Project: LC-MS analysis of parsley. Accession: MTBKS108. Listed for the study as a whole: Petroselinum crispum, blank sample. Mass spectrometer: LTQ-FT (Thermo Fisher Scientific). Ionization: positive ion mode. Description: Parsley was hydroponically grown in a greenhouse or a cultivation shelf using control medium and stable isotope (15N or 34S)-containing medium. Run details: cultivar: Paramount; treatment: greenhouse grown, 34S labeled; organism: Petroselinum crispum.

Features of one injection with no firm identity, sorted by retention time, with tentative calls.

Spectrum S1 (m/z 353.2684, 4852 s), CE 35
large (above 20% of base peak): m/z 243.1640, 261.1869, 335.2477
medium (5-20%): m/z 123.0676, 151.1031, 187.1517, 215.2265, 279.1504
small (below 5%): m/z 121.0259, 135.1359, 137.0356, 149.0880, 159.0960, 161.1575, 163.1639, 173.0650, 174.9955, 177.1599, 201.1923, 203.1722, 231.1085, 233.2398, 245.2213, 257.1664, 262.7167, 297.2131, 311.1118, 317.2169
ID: The ion is C21H37O4+. A better scan would help confirm this. Some main peaks are unassigned, so the spectrum may be mixed.

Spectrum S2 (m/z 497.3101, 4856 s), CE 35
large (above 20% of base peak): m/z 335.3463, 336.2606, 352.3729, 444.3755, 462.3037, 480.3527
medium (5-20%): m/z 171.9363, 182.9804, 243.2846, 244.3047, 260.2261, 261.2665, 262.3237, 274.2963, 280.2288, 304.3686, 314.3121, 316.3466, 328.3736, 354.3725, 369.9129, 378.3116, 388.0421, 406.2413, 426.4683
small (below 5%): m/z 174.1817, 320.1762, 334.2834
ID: Ion formula probably C27H45O8+. A better scan would help confirm this. Some main peaks are unassigned, so the spectrum may be mixed.

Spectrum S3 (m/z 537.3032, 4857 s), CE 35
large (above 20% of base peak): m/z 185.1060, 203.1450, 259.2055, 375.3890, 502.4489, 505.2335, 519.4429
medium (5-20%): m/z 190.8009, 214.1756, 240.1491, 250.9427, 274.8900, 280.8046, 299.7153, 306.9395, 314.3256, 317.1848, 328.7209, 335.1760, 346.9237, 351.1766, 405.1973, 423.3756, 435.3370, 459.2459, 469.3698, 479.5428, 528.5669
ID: Ion formula probably C27H46NaO9+. This ion alone may not settle the call. Some main peaks are unassigned, so the spectrum may be mixed.

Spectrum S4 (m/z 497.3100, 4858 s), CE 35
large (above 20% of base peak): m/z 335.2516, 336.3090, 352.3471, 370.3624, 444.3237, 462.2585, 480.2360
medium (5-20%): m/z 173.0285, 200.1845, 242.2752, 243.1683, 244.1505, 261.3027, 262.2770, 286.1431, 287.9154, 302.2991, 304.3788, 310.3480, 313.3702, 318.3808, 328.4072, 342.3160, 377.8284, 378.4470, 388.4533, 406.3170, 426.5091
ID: Ion formula probably C27H45O8+. A better scan would help confirm this. Some main peaks are unassigned, so the spectrum may be mixed.

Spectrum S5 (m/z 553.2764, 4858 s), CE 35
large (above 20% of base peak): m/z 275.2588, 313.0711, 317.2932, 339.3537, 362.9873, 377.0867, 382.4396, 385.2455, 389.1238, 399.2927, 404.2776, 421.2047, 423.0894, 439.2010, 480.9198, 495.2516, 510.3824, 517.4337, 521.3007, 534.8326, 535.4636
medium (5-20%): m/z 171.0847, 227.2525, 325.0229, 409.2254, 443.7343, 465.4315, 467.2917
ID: Ion formula probably C27H46KO9+. This ion alone may not settle the call. Some main peaks are unassigned, so the spectrum may be mixed.

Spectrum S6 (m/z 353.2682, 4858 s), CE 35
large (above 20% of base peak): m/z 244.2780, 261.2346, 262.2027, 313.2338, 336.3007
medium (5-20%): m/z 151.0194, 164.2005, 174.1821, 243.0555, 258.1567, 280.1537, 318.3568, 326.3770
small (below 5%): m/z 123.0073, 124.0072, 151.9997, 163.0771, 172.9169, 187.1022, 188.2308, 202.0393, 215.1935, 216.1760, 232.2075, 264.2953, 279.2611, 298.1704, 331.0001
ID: The ion is C21H37O4+. A better scan would help confirm this. Some main peaks are unassigned, so the spectrum may be mixed.

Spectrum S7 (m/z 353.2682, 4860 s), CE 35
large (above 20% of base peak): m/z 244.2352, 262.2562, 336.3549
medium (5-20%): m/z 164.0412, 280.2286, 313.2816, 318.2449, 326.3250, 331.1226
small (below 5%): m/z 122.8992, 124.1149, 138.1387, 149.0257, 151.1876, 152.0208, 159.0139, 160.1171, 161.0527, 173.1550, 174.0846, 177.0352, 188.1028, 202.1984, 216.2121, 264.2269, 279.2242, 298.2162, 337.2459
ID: The ion is C21H37O4+. A better scan would help confirm this. Some main peaks are unassigned, so the spectrum may be mixed.

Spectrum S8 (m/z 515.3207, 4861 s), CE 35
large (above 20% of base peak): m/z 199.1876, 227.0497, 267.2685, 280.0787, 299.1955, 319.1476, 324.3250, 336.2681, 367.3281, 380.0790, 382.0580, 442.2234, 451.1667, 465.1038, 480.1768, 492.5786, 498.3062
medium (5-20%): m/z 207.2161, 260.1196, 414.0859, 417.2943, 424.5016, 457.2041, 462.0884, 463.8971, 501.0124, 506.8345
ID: Ion formula probably C27H47O9+. This ion alone may not settle the call. Some main peaks are unassigned, so the spectrum may be mixed.

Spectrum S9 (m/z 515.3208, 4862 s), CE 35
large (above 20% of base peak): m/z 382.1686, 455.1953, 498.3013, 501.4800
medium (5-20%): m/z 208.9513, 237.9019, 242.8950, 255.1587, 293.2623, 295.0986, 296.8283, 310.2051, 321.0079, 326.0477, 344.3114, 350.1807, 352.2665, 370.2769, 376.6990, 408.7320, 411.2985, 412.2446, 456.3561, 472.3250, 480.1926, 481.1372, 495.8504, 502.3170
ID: Ion formula probably C27H47O9+. This ion alone may not settle the call. Some main peaks are unassigned, so the spectrum may be mixed.

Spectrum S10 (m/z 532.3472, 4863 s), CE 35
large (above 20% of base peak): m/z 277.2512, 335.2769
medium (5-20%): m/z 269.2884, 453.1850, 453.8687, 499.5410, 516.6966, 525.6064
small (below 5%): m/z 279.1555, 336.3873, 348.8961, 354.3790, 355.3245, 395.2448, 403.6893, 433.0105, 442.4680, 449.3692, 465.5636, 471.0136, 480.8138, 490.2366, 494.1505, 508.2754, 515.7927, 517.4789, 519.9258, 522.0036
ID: Ion formula probably C27H50NO9+. A better scan would help confirm this.

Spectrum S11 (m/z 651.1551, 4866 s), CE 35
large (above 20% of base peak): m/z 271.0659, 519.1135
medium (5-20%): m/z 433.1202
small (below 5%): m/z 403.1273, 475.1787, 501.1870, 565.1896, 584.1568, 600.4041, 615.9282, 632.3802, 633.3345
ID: C29H31O17+; most likely C29H30O17 as [M+H]+. No structure assigned.
Peaks: 271.0659 C8H15O10+; 519.1135 C24H23O13+

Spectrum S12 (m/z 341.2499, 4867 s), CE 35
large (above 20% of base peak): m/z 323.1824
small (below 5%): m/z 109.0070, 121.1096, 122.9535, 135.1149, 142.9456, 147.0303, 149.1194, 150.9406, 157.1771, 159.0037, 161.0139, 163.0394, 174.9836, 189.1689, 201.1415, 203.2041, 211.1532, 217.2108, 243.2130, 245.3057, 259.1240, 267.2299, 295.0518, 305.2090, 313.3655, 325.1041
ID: Ion formula probably C20H37O2S+. A better scan would help confirm this. Some main peaks are unassigned, so the spectrum may be mixed.

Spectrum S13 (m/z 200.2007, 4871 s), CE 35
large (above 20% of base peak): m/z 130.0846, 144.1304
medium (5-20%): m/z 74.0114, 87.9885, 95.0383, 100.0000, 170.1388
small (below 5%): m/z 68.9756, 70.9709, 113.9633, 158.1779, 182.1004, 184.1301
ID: Ion formula probably C12H26NO+. Some main peaks are unassigned, so the spectrum may be mixed.

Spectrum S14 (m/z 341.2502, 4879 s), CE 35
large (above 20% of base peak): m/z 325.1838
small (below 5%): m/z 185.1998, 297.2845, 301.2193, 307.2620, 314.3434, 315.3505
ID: Ion formula probably C20H37O2S+. A better scan would help confirm this. Some main peaks are unassigned, so the spectrum may be mixed.

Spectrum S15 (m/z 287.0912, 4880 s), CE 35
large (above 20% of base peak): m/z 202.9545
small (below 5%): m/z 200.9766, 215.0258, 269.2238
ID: The ion is C16H15O5+. A better scan would help confirm this. Some main peaks are unassigned, so the spectrum may be mixed.
